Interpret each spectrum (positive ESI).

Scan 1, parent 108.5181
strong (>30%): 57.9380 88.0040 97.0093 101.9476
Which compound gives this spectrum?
Reads as inorganic or metal-containing ion. This scan alone may not settle the call. Observed at 794 s.

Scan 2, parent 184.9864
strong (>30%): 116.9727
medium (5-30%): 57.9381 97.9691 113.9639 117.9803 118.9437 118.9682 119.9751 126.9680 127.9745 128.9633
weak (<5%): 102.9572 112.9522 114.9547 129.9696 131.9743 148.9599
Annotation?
Reads as inorganic or metal-containing ion. Observed at 795 s.

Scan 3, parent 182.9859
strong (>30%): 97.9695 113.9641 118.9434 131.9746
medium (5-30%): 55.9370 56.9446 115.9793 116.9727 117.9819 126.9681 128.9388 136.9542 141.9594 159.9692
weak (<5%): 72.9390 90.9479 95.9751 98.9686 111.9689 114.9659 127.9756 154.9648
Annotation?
Reads as inorganic or metal-containing ion. Observed at 800 s.

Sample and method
Source given for the study: food metagenome
Mass spectrometer: maXis
Study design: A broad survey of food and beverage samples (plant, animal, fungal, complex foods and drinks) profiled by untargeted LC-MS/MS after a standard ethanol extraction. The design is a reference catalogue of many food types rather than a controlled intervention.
Material: Lime_raw
Setting: solid material, frozen
Extract: ethanol-water (19:1)
Method: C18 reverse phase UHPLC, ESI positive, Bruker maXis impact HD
Food category: food_source_plant
Study: GFOP - Food - Beverage - Data set 1
